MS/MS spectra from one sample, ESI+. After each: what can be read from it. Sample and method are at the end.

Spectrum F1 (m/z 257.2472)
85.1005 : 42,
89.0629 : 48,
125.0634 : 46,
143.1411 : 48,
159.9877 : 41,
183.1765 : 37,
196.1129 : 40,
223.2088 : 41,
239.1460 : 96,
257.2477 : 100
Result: Ion formula C16H33O2+; adduct and structure open. This scan alone may not settle the call. Much of the strong signal is not assigned to this ion. Elutes at 95 s.

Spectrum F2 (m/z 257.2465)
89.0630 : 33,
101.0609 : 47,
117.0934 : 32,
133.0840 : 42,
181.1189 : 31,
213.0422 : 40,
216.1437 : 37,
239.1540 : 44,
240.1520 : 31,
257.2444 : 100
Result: Low-mass fragments fit 101.0609 C5H9O2+. Elutes at 97 s.

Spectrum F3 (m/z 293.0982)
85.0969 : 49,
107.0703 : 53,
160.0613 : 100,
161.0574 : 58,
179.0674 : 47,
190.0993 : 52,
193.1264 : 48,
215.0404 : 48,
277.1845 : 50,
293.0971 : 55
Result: [M+H]+ of C10H16N2O8; best candidate, uncertain: EDTA, O=C(O)CN(CCN(CC(=O)O)CC(=O)O)CC(=O)O. Much of the strong signal is not assigned to this ion. Elutes at 100 s.

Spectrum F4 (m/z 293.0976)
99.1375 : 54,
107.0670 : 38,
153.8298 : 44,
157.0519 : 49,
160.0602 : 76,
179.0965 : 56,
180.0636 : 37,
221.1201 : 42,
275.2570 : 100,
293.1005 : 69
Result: Tentative composition C10H17N2O8+. Much of the strong signal is not assigned to this ion. Elutes at 102 s.

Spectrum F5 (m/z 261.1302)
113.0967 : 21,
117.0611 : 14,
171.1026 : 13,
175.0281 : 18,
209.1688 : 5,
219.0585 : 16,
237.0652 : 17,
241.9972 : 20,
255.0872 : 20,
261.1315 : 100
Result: Tentative composition C10H22NaO6+. This ion alone may not settle the call. Elutes at 102 s.

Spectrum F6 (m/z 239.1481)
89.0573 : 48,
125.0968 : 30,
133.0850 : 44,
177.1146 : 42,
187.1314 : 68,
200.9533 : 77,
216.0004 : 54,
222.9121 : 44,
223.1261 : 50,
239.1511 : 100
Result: Tentative composition C10H23O6+. This scan alone may not settle the call. Elutes at 105 s.

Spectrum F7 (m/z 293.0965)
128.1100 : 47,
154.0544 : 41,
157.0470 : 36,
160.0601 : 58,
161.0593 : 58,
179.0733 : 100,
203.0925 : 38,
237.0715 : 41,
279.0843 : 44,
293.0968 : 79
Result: No confident match or formula. Elutes at 106 s.

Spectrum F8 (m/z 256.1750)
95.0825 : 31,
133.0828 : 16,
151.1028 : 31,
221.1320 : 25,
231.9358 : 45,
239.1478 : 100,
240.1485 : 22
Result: Ion formula C10H26NO6+; adduct and structure open. This scan alone may not settle the call. Much of the strong signal is not assigned to this ion. Elutes at 106 s.

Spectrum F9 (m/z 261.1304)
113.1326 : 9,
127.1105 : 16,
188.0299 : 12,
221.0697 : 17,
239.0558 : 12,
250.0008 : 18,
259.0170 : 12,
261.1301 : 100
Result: Ion formula C10H22NaO6+; adduct and structure open. This ion alone may not settle the call. Elutes at 111 s.

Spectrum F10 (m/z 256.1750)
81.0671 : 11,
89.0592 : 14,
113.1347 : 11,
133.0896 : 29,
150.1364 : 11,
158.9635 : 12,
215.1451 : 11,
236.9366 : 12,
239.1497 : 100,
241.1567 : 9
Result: Ion formula C10H26NO6+; adduct and structure open. This scan alone may not settle the call. Confidence 0.98. Elutes at 112 s.
Annotated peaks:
- m/z 89.0592 C4H9O2+
- m/z 239.1497 C10H23O6+

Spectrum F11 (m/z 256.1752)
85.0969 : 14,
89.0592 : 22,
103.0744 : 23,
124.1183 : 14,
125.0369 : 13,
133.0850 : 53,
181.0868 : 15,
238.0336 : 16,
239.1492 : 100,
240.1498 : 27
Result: Likely pentaethylene glycol, OCCOCCOCCOCCOCCO (C10H22O6, [M+NH4]+). This scan alone may not settle the call. Confidence 0.82. Elutes at 114 s.
Annotated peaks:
- m/z 89.0592 C4H9O2+
- m/z 103.0744 C5H11O2+
- m/z 133.0850 C6H13O3+
- m/z 239.1492 C10H23O6+
Ranked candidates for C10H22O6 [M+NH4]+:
- pentaethylene glycol, OCCOCCOCCOCCOCCO (0.82)
- none of these (0.18)

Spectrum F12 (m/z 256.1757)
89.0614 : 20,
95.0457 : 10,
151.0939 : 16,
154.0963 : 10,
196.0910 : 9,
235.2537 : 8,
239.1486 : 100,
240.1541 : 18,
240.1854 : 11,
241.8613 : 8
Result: Likely pentaethylene glycol, OCCOCCOCCOCCOCCO (C10H22O6, [M+NH4]+). This scan alone may not settle the call. Confidence 0.82. Elutes at 116 s.
Annotated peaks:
- m/z 239.1486 C10H23O6+
Ranked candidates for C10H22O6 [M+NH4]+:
- pentaethylene glycol, OCCOCCOCCOCCOCCO (0.82)
- none of these (0.18)

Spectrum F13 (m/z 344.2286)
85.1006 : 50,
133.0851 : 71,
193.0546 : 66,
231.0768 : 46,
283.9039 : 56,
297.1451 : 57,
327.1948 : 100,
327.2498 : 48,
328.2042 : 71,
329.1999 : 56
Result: Ion formula C14H34NO8+; adduct and structure open. This scan alone may not settle the call. Much of the strong signal is not assigned to this ion. Elutes at 116 s.

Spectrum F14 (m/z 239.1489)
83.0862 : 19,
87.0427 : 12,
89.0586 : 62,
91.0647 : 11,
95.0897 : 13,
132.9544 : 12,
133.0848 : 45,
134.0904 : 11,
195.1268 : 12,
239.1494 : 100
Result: [M+H]+ of C10H22O6; best candidate, uncertain: pentaethylene glycol, OCCOCCOCCOCCOCCO. Confidence 0.57. Elutes at 117 s.
Annotated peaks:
- m/z 83.0862 C6H11+
- m/z 87.0427 C4H7O2+
- m/z 89.0586 C4H9O2+
- m/z 133.0848 C6H13O3+
- m/z 239.1494 precursor
Ranked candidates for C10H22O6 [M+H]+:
- pentaethylene glycol, OCCOCCOCCOCCOCCO (0.57)
- none of these (0.43)

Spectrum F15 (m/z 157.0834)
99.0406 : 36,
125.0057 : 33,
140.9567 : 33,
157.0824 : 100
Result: Ion formula C6H14NaO3+; adduct and structure open. This ion alone may not settle the call. Elutes at 123 s.

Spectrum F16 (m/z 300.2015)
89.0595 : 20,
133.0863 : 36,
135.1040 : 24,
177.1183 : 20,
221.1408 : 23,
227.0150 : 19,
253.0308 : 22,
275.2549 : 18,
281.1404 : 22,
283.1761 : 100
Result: Tentative composition C12H30NO7+. This ion alone may not settle the call. Elutes at 126 s.

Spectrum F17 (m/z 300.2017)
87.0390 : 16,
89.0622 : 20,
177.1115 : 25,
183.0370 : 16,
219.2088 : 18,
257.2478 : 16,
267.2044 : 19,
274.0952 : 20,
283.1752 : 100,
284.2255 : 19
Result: Ion formula C12H30NO7+; adduct and structure open. This scan alone may not settle the call. Much of the strong signal is not assigned to this ion. Elutes at 127 s.

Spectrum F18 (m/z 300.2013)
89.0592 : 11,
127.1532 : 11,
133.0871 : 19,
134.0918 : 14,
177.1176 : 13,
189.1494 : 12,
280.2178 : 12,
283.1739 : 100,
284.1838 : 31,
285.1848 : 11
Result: Likely Hexaethylene glycol, OCCOCCOCCOCCOCCOCCO (C12H26O7, [M+NH4]+). This scan alone may not settle the call. Confidence 0.89. Elutes at 128 s.
Annotated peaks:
- m/z 89.0592 C4H9O2+
- m/z 133.0871 C6H13O3+
- m/z 189.1494 C10H21O3+
- m/z 283.1739 C12H27O7+
Ranked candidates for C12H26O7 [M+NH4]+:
- Hexaethylene glycol, OCCOCCOCCOCCOCCOCCO (0.89)
- none of these (0.11)

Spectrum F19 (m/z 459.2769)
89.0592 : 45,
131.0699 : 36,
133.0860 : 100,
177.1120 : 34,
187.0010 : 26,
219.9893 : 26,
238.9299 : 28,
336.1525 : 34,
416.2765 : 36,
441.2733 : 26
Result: Likely decaethylene glycol, OCCOCCOCCOCCOCCOCCOCCOCCOCCOCCO (C20H42O11, [M+H]+). Confidence 0.83. Elutes at 130 s.
Annotated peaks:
- m/z 89.0592 C4H9O2+
- m/z 131.0699 C6H11O3+
- m/z 133.0860 C6H13O3+
- m/z 177.1120 C8H17O4+
Ranked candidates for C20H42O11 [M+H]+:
- decaethylene glycol, OCCOCCOCCOCCOCCOCCOCCOCCOCCOCCO (0.83)
- none of these (0.17)

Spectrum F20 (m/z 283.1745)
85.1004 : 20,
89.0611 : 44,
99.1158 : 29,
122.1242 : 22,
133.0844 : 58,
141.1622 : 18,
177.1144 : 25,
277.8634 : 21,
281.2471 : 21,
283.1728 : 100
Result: Ion formula C12H27O7+; adduct and structure open. This scan alone may not settle the call. Much of the strong signal is not assigned to this ion. Elutes at 131 s.

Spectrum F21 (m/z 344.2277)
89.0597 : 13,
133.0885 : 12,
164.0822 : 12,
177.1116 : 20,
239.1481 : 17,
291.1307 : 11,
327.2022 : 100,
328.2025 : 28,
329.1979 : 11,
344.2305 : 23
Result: [M+NH4]+ of C14H30O8: heptaethylene glycol, OCCOCCOCCOCCOCCOCCOCCO. Class: Organooxygen compounds. This scan alone may not settle the call. Confidence 0.91. Elutes at 135 s.
Annotated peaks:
- m/z 89.0597 C4H9O2+
- m/z 177.1116 C8H17O4+
- m/z 239.1481 C10H23O6+
- m/z 327.2022 C14H31O8+
- m/z 344.2305 precursor
Ranked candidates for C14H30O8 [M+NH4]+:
- heptaethylene glycol, OCCOCCOCCOCCOCCOCCOCCO (0.91)
- none of these (0.09)

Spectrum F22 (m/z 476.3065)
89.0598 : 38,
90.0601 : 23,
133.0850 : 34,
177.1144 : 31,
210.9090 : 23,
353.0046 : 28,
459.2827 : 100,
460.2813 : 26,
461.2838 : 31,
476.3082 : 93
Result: Tentative composition C20H46NO11+. This scan alone may not settle the call. Elutes at 135 s.

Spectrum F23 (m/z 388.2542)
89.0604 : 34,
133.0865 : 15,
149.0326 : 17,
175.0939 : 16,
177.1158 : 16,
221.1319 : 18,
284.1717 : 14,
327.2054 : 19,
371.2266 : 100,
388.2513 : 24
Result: Likely Octaethylene glycol, OCCOCCOCCOCCOCCOCCOCCOCCO (C16H34O9, [M+NH4]+). This scan alone may not settle the call. Confidence 0.74. Elutes at 135 s.
Annotated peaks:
- m/z 89.0604 C4H9O2+
- m/z 133.0865 C6H13O3+
- m/z 284.1717 C11H26NO7+
- m/z 371.2266 C16H35O9+
- m/z 388.2513 precursor
Ranked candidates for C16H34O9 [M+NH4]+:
- Octaethylene glycol, OCCOCCOCCOCCOCCOCCOCCOCCO (0.74)
- none of these (0.26)

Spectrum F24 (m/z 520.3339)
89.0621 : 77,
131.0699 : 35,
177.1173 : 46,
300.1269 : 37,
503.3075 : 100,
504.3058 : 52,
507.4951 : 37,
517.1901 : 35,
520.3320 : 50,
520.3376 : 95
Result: Tentative composition C22H50NO12+. This scan alone may not settle the call. Elutes at 136 s.

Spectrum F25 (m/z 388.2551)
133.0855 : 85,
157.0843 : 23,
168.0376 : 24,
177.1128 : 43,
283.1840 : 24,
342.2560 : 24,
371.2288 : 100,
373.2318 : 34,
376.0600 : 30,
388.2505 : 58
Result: Likely Octaethylene glycol, OCCOCCOCCOCCOCCOCCOCCOCCO (C16H34O9, [M+NH4]+). Elutes at 137 s.

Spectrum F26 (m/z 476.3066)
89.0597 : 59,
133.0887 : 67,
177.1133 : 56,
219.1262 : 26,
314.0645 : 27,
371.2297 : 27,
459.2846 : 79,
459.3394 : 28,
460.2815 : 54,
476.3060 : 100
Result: Tentative composition C20H46NO11+. Elutes at 137 s.

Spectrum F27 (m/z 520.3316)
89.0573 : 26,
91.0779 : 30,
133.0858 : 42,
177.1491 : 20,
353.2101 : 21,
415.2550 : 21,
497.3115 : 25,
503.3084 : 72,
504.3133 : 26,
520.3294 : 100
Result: Tentative composition C22H50NO12+. This scan alone may not settle the call. Elutes at 137 s.

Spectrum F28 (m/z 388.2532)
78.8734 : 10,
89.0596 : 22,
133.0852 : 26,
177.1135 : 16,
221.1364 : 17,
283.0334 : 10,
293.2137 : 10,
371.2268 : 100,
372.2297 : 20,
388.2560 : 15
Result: Likely Octaethylene glycol, OCCOCCOCCOCCOCCOCCOCCOCCO (C16H34O9, [M+NH4]+). This scan alone may not settle the call. Confidence 0.74. Elutes at 140 s.
Annotated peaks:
- m/z 89.0596 C4H9O2+
- m/z 133.0852 C6H13O3+
- m/z 177.1135 C8H17O4+
- m/z 371.2268 C16H35O9+
- m/z 388.2560 precursor
Ranked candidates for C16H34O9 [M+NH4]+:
- Octaethylene glycol, OCCOCCOCCOCCOCCOCCOCCOCCO (0.74)
- none of these (0.26)

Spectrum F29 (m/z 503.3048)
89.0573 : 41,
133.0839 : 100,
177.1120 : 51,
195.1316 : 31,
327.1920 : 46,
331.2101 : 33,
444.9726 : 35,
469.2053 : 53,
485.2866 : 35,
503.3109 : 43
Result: Tentative composition C22H47O12+. Much of the strong signal is not assigned to this ion. Elutes at 140 s.

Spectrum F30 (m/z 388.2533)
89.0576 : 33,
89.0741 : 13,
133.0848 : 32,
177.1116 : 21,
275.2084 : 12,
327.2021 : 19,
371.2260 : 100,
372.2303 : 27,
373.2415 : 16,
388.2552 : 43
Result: Likely Octaethylene glycol, OCCOCCOCCOCCOCCOCCOCCOCCO or a close isomer (C16H34O9, [M+NH4]+). Confidence 0.74. Elutes at 142 s.
Annotated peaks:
- m/z 133.0848 C6H13O3+
- m/z 177.1116 C8H17O4+
- m/z 327.2021 C14H31O8+
- m/z 371.2260 C16H35O9+
- m/z 388.2552 precursor
Ranked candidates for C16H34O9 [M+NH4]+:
- Octaethylene glycol, OCCOCCOCCOCCOCCOCCOCCOCCO (0.43)
- none of these (0.57)

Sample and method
Source given for the study: Homo sapiens
Mass spectrometer: maXis
Study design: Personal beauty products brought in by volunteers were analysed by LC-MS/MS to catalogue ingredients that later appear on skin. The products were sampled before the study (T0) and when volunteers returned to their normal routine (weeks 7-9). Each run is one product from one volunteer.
Preparation in this study: Products extracted in 50:50 ethanol/water, dried, resuspended with internal standards (fluconazole, amitriptyline); UPLC C18 column, maXis Q-TOF, positive ESI, data-dependent MS/MS, m/z 80-2000.
Run details: material: personal beauty product; method: UPLC-Q-TOF maXis positive mode
Data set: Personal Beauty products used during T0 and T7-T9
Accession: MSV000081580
